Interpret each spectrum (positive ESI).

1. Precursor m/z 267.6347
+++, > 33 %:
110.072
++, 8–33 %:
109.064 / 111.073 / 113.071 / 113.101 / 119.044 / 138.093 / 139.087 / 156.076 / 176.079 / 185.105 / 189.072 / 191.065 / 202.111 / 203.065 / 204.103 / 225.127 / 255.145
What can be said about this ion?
No confident match or formula. Eluted at 2.9 min.

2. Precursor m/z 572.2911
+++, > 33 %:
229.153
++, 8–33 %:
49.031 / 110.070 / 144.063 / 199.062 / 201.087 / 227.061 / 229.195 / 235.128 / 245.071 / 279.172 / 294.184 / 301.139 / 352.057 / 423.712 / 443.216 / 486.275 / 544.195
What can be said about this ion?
C25H42N5O10+; most likely C25H41N5O10 as [M+H]+. No structure assigned. This scan alone may not settle the call. Eluted at 3.1 min.
Peak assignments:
  301.139 C13H21N2O6+
  294.184 C20H24NO+
  279.172 C15H23N2O3+
  245.071 C16H9N2O+
  235.128 C9H19N2O5+
  229.195 C17H25+
  201.087 C8H13N2O4+

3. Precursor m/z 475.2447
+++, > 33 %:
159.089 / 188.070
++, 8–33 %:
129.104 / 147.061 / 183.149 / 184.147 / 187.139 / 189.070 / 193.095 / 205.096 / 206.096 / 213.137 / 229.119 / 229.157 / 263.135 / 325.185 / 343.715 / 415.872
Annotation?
Tentative composition C26H31N6O3+. Eluted at 3.4 min.
Peak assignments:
  229.119 C11H13N6+
  213.137 C14H17N2+
  206.096 C15H12N+
  193.095 C8H11N5O+•
  189.070 C15H9+
  188.070 C11H10NO2+
  183.149 C10H19N2O+
Possible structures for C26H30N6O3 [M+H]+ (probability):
  Macimorelin, CC(C)(N)C(=O)NC(Cc1c[nH]c2ccccc12)C(=O)NC(Cc1c[nH]c2ccccc12)NC=O 46%
  other 54%

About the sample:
Organism listed for the study: Pseudomonas aeruginosa group
MS platform: maXis
Material: sputum (uncultured)
Health: cystic fibrosis
Project: WinCF pH Experiments
Keywords: cystic fibrosis
